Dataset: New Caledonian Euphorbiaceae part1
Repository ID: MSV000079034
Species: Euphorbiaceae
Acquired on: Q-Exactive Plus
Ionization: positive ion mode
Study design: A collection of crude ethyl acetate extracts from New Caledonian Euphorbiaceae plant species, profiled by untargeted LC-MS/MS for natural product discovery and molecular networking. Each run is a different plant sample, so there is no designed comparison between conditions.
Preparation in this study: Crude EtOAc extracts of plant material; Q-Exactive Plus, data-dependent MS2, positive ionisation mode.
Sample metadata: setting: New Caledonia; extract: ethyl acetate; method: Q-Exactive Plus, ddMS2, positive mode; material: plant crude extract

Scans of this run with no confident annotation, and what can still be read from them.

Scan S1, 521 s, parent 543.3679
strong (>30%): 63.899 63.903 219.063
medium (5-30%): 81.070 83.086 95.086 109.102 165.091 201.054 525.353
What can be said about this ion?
By mass alone: 109.102 C8H13+, 95.086 C7H11+, 83.086 C6H11+, 81.070 C6H9+. No formula scored well. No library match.

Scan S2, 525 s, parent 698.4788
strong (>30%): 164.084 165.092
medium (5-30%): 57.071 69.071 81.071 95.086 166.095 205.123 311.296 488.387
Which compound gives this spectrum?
By mass alone: 165.092 C10H13O2+, 69.071 C5H9+. No formula scored well. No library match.

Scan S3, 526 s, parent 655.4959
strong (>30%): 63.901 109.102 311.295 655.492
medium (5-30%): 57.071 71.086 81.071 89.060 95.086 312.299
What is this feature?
By mass alone: 109.102 C8H13+, 95.086 C7H11+, 89.060 C4H9O2+, 81.071 C6H9+, 71.086 C5H11+. No formula scored well. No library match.

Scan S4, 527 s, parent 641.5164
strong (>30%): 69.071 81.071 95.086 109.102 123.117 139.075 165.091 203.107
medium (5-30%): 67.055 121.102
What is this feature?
By mass alone: 123.117 C9H15+, 109.102 C8H13+, 95.086 C7H11+, 81.071 C6H9+, 69.071 C5H9+, 67.055 C5H7+. No formula scored well. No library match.

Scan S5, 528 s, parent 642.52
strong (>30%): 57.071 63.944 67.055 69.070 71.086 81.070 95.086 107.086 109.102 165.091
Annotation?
By mass alone: 109.102 C8H13+, 107.086 C8H11+, 95.086 C7H11+, 81.070 C6H9+, 71.086 C5H11+, 69.070 C5H9+, 67.055 C5H7+, 57.071 C4H9+. No formula scored well. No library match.

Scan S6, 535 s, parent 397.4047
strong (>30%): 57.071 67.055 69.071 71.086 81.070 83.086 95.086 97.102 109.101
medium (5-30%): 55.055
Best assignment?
By mass alone: 109.101 C8H13+, 97.102 C7H13+, 95.086 C7H11+, 83.086 C6H11+, 81.070 C6H9+, 71.086 C5H11+, 69.071 C5H9+, 67.055 C5H7+, 57.071 C4H9+, 55.055 C4H7+. No formula scored well. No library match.

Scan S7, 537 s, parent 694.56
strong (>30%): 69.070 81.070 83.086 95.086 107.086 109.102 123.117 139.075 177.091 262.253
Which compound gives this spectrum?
By mass alone: 123.117 C9H15+, 109.102 C8H13+, 107.086 C8H11+, 95.086 C7H11+, 83.086 C6H11+, 81.070 C6H9+, 69.070 C5H9+. No formula scored well. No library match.

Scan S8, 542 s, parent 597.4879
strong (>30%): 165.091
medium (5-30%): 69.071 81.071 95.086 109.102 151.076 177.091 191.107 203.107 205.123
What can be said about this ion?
By mass alone: 109.102 C8H13+, 95.086 C7H11+, 81.071 C6H9+, 69.071 C5H9+. No formula scored well. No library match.

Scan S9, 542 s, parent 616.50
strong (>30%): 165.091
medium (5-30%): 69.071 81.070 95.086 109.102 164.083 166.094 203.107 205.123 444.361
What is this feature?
By mass alone: 109.102 C8H13+, 95.086 C7H11+, 81.070 C6H9+, 69.071 C5H9+. No formula scored well. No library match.

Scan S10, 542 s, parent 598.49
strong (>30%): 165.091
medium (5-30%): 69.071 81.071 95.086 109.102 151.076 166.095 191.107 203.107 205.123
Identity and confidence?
By mass alone: 109.102 C8H13+, 95.086 C7H11+, 81.071 C6H9+, 69.071 C5H9+. No formula scored well. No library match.

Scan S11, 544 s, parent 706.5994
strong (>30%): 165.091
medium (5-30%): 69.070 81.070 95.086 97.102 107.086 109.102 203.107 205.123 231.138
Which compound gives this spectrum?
By mass alone: 109.102 C8H13+, 107.086 C8H11+, 97.102 C7H13+, 95.086 C7H11+, 81.070 C6H9+, 69.070 C5H9+. No formula scored well. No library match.

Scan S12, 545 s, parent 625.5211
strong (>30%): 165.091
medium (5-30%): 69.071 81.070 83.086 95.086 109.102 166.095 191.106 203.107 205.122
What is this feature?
By mass alone: 109.102 C8H13+, 95.086 C7H11+, 83.086 C6H11+, 81.070 C6H9+, 69.071 C5H9+. No formula scored well. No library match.

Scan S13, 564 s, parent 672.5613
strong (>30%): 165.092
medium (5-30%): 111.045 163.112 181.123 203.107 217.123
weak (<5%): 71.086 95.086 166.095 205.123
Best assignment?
By mass alone: 165.092 C10H13O2+, 163.112 C11H15O+, 111.045 C6H7O2+. No formula scored well. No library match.

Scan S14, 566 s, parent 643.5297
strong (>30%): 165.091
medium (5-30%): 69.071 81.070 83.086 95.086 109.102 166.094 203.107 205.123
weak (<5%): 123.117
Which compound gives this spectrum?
By mass alone: 109.102 C8H13+, 95.086 C7H11+, 83.086 C6H11+, 81.070 C6H9+, 69.071 C5H9+. No formula scored well. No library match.

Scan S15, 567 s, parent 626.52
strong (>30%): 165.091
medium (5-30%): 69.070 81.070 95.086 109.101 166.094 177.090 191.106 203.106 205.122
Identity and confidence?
By mass alone: 109.101 C8H13+, 95.086 C7H11+, 81.070 C6H9+, 69.070 C5H9+. No formula scored well. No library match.

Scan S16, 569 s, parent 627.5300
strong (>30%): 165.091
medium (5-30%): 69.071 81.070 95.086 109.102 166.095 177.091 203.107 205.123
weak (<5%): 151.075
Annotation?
By mass alone: 109.102 C8H13+, 95.086 C7H11+, 81.070 C6H9+, 69.071 C5H9+. No formula scored well. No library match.

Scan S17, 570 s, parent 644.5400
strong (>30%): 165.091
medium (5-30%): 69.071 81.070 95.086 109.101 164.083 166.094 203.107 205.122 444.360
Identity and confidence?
By mass alone: 109.101 C8H13+, 95.086 C7H11+, 81.070 C6H9+, 69.071 C5H9+. No formula scored well. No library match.

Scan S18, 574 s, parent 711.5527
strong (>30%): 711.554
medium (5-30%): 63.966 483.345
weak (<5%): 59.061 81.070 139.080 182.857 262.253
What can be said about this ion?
By mass alone: 81.070 C6H9+, 59.061 C2H7N2+. No formula scored well. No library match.

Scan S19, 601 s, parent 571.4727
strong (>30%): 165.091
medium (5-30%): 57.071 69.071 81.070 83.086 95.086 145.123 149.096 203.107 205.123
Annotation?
By mass alone: 149.096 C10H13O+, 145.123 C8H17O2+, 95.086 C7H11+, 83.086 C6H11+, 81.070 C6H9+, 69.071 C5H9+. No formula scored well. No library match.

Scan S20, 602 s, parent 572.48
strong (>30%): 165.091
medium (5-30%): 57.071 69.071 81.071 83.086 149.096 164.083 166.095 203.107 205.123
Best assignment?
By mass alone: 149.096 C10H13O+, 83.086 C6H11+, 81.071 C6H9+, 69.071 C5H9+. No formula scored well. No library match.

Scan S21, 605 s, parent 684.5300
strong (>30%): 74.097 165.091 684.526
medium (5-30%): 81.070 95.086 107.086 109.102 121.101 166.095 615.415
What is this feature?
By mass alone: 109.102 C8H13+, 107.086 C8H11+, 95.086 C7H11+, 81.070 C6H9+, 74.097 C4H12N+. No formula scored well. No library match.

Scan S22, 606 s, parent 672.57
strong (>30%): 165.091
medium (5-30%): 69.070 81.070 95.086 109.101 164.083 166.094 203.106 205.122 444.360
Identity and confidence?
By mass alone: 109.101 C8H13+, 95.086 C7H11+, 81.070 C6H9+, 69.070 C5H9+. No formula scored well. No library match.

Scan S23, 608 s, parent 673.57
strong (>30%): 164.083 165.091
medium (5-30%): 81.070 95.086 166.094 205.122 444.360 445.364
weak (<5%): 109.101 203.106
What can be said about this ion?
By mass alone: 95.086 C7H11+, 81.070 C6H9+. No formula scored well. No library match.

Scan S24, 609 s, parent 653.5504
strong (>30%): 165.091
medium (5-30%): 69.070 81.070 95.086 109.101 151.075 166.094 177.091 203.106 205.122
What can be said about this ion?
By mass alone: 109.101 C8H13+, 95.086 C7H11+, 81.070 C6H9+, 69.070 C5H9+. No formula scored well. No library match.

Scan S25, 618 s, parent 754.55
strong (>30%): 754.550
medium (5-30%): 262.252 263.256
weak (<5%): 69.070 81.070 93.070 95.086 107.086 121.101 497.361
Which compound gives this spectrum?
By mass alone: 107.086 C8H11+, 95.086 C7H11+, 93.070 C7H9+, 81.070 C6H9+, 69.070 C5H9+. No formula scored well. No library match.

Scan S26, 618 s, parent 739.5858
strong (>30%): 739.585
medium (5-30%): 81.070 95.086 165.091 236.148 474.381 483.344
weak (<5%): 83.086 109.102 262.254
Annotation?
By mass alone: 109.102 C8H13+, 95.086 C7H11+, 83.086 C6H11+, 81.070 C6H9+. No formula scored well. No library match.

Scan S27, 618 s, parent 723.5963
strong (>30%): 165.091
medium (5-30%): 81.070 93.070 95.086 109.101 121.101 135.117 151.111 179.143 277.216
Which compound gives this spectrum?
By mass alone: 109.101 C8H13+, 95.086 C7H11+, 93.070 C7H9+, 81.070 C6H9+. No formula scored well. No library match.

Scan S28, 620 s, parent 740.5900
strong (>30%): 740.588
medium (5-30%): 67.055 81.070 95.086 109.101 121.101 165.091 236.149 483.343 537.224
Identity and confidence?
By mass alone: 109.101 C8H13+, 95.086 C7H11+, 81.070 C6H9+, 67.055 C5H7+. No formula scored well. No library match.

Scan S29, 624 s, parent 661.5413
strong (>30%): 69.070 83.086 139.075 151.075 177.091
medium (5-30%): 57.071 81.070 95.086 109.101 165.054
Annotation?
By mass alone: 109.101 C8H13+, 95.086 C7H11+, 83.086 C6H11+, 81.070 C6H9+, 69.070 C5H9+, 57.071 C4H9+. No formula scored well. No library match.

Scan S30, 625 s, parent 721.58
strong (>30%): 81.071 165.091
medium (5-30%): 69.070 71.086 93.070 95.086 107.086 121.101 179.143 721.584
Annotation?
By mass alone: 107.086 C8H11+, 95.086 C7H11+, 93.070 C7H9+, 81.071 C6H9+, 71.086 C5H11+, 69.070 C5H9+. No formula scored well. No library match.

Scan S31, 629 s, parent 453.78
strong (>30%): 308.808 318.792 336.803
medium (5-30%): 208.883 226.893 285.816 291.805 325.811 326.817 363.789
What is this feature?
Likely inorganic or metal-containing ion. Estimated probability 0.80.

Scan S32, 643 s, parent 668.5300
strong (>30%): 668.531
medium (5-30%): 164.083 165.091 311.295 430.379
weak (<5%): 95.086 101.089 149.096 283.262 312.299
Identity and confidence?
By mass alone: 149.096 C10H13O+, 95.086 C7H11+. No formula scored well. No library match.

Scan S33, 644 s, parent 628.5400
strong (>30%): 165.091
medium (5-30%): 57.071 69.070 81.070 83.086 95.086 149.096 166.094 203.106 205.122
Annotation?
By mass alone: 149.096 C10H13O+, 95.086 C7H11+, 83.086 C6H11+, 81.070 C6H9+, 69.070 C5H9+, 57.071 C4H9+. No formula scored well. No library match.

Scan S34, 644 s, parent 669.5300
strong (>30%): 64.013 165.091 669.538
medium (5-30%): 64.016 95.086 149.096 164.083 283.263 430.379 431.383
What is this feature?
By mass alone: 95.086 C7H11+. No formula scored well. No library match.
